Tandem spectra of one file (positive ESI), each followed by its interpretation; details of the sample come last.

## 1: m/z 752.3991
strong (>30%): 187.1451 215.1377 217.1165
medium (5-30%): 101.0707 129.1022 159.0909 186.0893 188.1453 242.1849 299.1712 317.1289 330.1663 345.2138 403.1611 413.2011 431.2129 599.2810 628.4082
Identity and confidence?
By mass alone: 159.0909 C10H11N2+, 101.0707 C4H9N2O+. Often a marker: 159.0909 (tryptophan immonium); isomers are possible. Formula: undetermined. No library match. Elutes at 247 s.

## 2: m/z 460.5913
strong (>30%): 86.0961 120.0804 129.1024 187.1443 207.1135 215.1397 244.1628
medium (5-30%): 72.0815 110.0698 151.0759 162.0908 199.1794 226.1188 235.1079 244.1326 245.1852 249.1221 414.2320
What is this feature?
By mass alone: 86.0961 C5H12N+. Often a marker: 86.0961 (leucine or isoleucine immonium); isomers are possible. Formula: undetermined. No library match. Elutes at 225 s.

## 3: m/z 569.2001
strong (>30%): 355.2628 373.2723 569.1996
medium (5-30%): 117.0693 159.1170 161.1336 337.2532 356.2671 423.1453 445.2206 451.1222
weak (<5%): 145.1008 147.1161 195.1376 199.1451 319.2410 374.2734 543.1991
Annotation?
The ion is C28H34NaO11+. This scan alone may not settle the call. Some main peaks are unassigned, so the spectrum may be mixed. Elutes at 267 s.

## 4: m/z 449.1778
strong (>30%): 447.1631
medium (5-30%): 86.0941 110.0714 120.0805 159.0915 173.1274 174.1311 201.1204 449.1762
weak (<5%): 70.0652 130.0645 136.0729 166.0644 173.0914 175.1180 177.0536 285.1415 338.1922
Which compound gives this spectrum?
By mass alone: 159.0915 C10H11N2+, 110.0714 C5H8N3+. Formula: undetermined. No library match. Elutes at 224 s.

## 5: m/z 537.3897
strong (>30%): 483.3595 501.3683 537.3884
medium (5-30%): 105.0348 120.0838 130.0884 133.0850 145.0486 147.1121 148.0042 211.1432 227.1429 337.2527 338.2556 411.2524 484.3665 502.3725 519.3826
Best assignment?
Likely Lys-CA, CC(CCC(=O)NC(CCCCN)C(=O)O)C1CCC2C3C(O)CC4CC(O)CCC4(C)C3CC(O)C12C or a close isomer (C30H52N2O6, [M+H]+). Class: Steroids and steroid derivatives. Estimated probability 0.82. Elutes at 261 s.
Peaks:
- 145.0486 C6H9O4+
- 147.1121 C6H15N2O2+
- 211.1432 C11H19N2O2+
- 227.1429 C16H19O+
- 483.3595 C30H47N2O3+ (loss of 3 H2O)
- 484.3665 C30H48N2O3+•
- 501.3683 C30H49N2O4+ (loss of 2 H2O)
- 537.3884 C30H53N2O6+ precursor
Structure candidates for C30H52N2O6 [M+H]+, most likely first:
- 0.29 Lys-CA, CC(CCC(=O)NC(CCCCN)C(=O)O)C1CCC2C3C(O)CC4CC(O)CCC4(C)C3CC(O)C12C
- 0.71 something else

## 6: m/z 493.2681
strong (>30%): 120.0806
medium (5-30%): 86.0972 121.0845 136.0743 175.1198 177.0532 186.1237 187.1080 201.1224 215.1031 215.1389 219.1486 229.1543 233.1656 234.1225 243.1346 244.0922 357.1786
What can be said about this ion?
Tentative composition C24H37N4O7+. This scan alone may not settle the call. Estimated probability 0.73. Elutes at 218 s.
Peaks:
- 86.0972 C5H12N+
- 186.1237 C8H16N3O2+
- 187.1080 C8H15N2O3+
- 201.1224 C9H17N2O3+
- 215.1031 C9H15N2O4+
- 215.1389 C10H19N2O3+
- 219.1486 C13H19N2O+
- 229.1543 C11H21N2O3+
- 243.1346 C11H19N2O4+
- 244.0922 C9H14N3O5+

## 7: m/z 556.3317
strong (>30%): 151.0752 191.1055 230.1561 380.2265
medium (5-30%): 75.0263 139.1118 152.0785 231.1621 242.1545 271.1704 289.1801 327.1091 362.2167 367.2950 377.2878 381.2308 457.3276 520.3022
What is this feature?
Tentative composition C29H50NO7S+. This scan alone may not settle the call. Estimated probability 0.83. Elutes at 279 s.
Peaks:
- 75.0263 C3H7S+
- 139.1118 C9H15O+
- 151.0752 C9H11O2+
- 242.1545 C16H20NO+
- 289.1801 C18H25O3+
- 362.2167 C17H32NO7+
- 380.2265 C21H34NO3S+

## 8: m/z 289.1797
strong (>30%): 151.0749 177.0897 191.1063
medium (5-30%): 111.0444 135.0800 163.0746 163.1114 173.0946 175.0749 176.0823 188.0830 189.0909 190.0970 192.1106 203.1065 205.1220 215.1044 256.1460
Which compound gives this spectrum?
Ion C18H25O3+, likely [M+H]+ of C18H24O3; structure open. Estimated probability 0.87. Elutes at 274 s.
Peaks:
- 111.0444 C6H7O2+
- 135.0800 C9H11O+
- 151.0749 C9H11O2+
- 163.0746 C10H11O2+
- 163.1114 C11H15O+
- 175.0749 C11H11O2+
- 176.0823 C11H12O2+•
- 189.0909 C12H13O2+
- 191.1063 C12H15O2+ (loss of C6H10O)
- 203.1065 C13H15O2+ (loss of C5H10O)
- 205.1220 C13H17O2+ (loss of C5H8O)

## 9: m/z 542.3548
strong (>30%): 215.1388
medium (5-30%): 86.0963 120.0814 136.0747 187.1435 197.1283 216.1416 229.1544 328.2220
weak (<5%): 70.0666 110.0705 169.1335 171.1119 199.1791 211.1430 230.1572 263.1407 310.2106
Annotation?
Ion C26H48N5O7+, likely [M+H]+ of C26H47N5O7; structure open. Estimated probability 0.88. Elutes at 220 s.
Peaks:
- 86.0963 C5H12N+
- 110.0705 C5H8N3+
- 136.0747 C8H10NO+
- 169.1335 C9H17N2O+
- 187.1435 C9H19N2O2+
- 197.1283 C10H17N2O2+
- 215.1388 C10H19N2O3+
- 229.1544 C11H21N2O3+
- 328.2220 C16H30N3O4+

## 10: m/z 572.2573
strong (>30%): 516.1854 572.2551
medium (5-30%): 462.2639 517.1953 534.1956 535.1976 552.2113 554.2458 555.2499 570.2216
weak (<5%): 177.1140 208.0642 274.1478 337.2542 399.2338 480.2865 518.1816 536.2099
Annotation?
Neutral losses: H2O to 554.2458. Tentative formulas, best first: C31H37F3N3O2S+ 0.18. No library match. Elutes at 264 s.

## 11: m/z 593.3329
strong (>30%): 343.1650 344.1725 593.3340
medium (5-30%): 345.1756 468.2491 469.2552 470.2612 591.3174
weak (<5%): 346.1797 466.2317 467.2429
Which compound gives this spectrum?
Ion C33H45N4O6+, likely [M+H]+ of C33H44N4O6; structure open. Class: Tetrapyrroles and derivatives. Estimated probability 0.88. Elutes at 249 s.
Peaks:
- 343.1650 C19H23N2O4+
- 344.1725 C19H24N2O4+•
- 468.2491 C26H34N3O5+
- 469.2552 C26H35N3O5+•
- 593.3340 C33H45N4O6+ precursor
Structure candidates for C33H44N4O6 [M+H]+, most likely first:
- 0.12 CCC1=C(C)C(=O)NC1CC1=NC(=Cc2[nH]c(CC3NC(=O)C(CC)C3C)c(C)c2CCC(=O)O)C(CCC(=O)O)=C1C (in silico)
- 0.04 CCC=C(C)C(Cc1[nH]c(C=C2N=C(CC3NC(=O)C(C)=C3CC)C(C)=C2CCC(=O)O)c(CCC(=O)O)c1C)NC=O
- 0.84 something else

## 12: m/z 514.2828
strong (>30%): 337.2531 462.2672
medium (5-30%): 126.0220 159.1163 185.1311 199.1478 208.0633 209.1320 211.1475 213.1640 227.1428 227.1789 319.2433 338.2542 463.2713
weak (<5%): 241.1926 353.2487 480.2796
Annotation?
The ion is C26H44NO7S+. Elutes at 249 s.

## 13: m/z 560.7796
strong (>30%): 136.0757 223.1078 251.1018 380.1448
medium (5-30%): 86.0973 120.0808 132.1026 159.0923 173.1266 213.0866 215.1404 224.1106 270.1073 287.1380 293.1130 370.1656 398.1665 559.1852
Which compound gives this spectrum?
By mass alone: 136.0757 C8H10NO+. Often a marker: 136.0757 (tyrosine immonium); isomers are possible. Formula: undetermined. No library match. Elutes at 224 s.

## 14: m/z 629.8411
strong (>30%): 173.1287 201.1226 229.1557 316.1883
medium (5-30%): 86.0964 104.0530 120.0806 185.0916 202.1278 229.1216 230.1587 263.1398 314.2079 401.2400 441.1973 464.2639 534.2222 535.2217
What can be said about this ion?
By mass alone: 173.1287 C8H17N2O2+, 86.0964 C5H12N+. Often a marker: 86.0964 (leucine or isoleucine immonium); isomers are possible. Formula: undetermined. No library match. Elutes at 231 s.

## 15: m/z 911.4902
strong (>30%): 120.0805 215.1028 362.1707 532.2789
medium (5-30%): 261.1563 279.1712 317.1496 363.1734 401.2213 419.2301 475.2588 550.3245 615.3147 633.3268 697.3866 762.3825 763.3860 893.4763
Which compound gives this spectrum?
Ion C45H67N8O12+, likely [M+H]+ of C45H66N8O12; structure open. Estimated probability 0.73. Elutes at 271 s.
Peaks:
- 279.1712 C15H23N2O3+
- 401.2213 C26H29N2O2+
- 532.2789 C31H38N3O5+
- 763.3860 C36H55N6O12+
- 893.4763 C45H65N8O11+ (loss of H2O)

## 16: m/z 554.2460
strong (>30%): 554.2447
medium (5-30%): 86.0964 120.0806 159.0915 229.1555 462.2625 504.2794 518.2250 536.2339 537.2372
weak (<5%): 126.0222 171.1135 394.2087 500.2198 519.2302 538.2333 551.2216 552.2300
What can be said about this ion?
Neutral losses: H2O to 536.2339, 2 H2O to 518.2250. By mass alone: 159.0915 C10H11N2+, 86.0964 C5H12N+. Often a marker: 159.0915 (tryptophan immonium), 86.0964 (leucine or isoleucine immonium); isomers are possible. Formula: undetermined. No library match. Elutes at 240 s.

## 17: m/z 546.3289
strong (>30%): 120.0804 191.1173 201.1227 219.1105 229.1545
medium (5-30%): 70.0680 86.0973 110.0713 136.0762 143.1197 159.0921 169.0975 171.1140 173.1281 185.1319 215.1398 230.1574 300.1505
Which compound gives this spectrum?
Ion C28H44N5O6+, likely [M+H]+ of C28H43N5O6; structure open. Class: Polypeptides. Estimated probability 0.84. Elutes at 225 s.
Peaks:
- 86.0973 C5H12N+
- 110.0713 C5H8N3+
- 136.0762 C8H10NO+
- 159.0921 C10H11N2+
- 169.0975 C8H13N2O2+
- 173.1281 C8H17N2O2+
- 185.1319 C14H17+
- 191.1173 C11H15N2O+
- 201.1227 C9H17N2O3+
- 215.1398 C10H19N2O3+
- 229.1545 C11H21N2O3+
- 300.1505 C22H20O+•

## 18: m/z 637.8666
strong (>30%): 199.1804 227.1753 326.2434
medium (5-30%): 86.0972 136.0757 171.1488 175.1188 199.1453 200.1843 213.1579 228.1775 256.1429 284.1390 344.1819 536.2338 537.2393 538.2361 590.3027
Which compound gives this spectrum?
By mass alone: 171.1488 C9H19N2O+, 136.0757 C8H10NO+. Often a marker: 136.0757 (tyrosine immonium); isomers are possible. Formula: undetermined. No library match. Elutes at 235 s.

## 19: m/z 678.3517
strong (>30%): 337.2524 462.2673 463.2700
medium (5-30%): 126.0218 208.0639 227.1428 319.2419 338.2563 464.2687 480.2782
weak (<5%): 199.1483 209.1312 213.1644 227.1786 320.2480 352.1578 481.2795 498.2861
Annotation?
Ion C32H56NO12S+, likely [M+H]+ of C32H55NO12S; structure open. Elutes at 250 s.

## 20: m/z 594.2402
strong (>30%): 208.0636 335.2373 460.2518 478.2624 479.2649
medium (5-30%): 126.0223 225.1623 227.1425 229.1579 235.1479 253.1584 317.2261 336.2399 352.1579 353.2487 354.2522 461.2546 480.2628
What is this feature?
Ion C26H44NO10S2+, likely [M+H]+ of C26H43NO10S2; structure open. Class: Steroids and steroid derivatives. Estimated probability 0.86. Elutes at 229 s.
Peaks:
- 126.0223 C2H8NO3S+
- 208.0636 C7H14NO4S+
- 227.1425 C16H19O+
- 229.1579 C16H21O+
- 235.1479 C18H19+
- 253.1584 C18H21O+
- 317.2261 C24H29+
- 335.2373 C24H31O+
- 352.1579 C18H26NO4S+
- 353.2487 C24H33O2+
- 460.2518 C22H38NO9+
- 478.2624 C22H40NO10+
- 480.2628 C22H42NO8S+
Structure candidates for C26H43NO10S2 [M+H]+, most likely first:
- 0.04 CC(CCC(=O)NCCS(=O)(=O)O)C1CCC2C3C(=O)CC4CC(OS(=O)(=O)O)CCC4(C)C3CC(O)C12C (in silico)
- 0.03 CC(CCC(=O)NCCS(=O)(=O)O)C1CCC2C3C(OS(=O)(=O)O)CC4CC(=O)CCC4(C)C3CC(O)C12C (in silico)
- 0.03 CC(CCC(=O)NCCS(=O)(=O)O)C1CCC2C3C(O)CC4CC(=O)CCC4(C)C3CC(OS(=O)(=O)O)C12C (in silico)
- 0.90 something else

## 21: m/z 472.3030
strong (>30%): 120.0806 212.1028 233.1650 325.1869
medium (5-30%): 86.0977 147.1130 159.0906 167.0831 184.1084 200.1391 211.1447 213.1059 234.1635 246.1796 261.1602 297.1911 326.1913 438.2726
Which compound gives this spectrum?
By mass alone: 147.1130 C6H15N2O2+. Formula: undetermined. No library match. Elutes at 231 s.

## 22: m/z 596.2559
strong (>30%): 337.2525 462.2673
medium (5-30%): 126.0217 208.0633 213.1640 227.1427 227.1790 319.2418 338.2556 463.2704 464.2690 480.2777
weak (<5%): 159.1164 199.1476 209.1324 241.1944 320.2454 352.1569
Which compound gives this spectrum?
The ion is C26H46NO10S2+. Elutes at 236 s.

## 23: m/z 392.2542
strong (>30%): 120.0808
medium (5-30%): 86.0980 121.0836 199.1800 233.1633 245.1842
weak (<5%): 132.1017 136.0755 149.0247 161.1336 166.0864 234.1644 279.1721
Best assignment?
Ion C21H34N3O4+, likely [M+H]+ of C21H33N3O4; structure open. This scan alone may not settle the call. Estimated probability 0.85. Elutes at 228 s.
Peaks:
- 199.1800 C11H23N2O+
Structure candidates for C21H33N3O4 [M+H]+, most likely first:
- 0.06 Phe-Ile-Ile, CCC(C)C(NC(=O)C(NC(=O)C(N)Cc1ccccc1)C(C)CC)C(=O)O
- 0.04 Phe-Leu-Ile, CCC(C)C(NC(=O)C(CC(C)C)NC(=O)C(N)Cc1ccccc1)C(=O)O
- 0.03 Ile-Phe-Ile, CCC(C)C(N)C(=O)NC(Cc1ccccc1)C(=O)NC(C(=O)O)C(C)CC
- 0.87 something else

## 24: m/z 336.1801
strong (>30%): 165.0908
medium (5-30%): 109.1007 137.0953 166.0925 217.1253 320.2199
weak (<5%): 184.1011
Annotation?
Tentative composition C18H26NO5+. Estimated probability 0.79. Elutes at 254 s.
Peaks:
- 109.1007 C8H13+
- 137.0953 C9H13O+
- 165.0908 C10H13O2+

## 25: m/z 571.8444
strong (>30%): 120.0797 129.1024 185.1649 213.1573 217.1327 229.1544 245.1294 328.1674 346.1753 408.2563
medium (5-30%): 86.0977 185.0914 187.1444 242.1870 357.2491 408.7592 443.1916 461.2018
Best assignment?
Formula: undetermined. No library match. Elutes at 249 s.

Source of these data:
Source: Mus musculus
Mass spectrometer: impact
Method: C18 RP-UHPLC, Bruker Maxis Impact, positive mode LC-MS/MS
Keywords: GNPS, Metabolomics, mus musculus
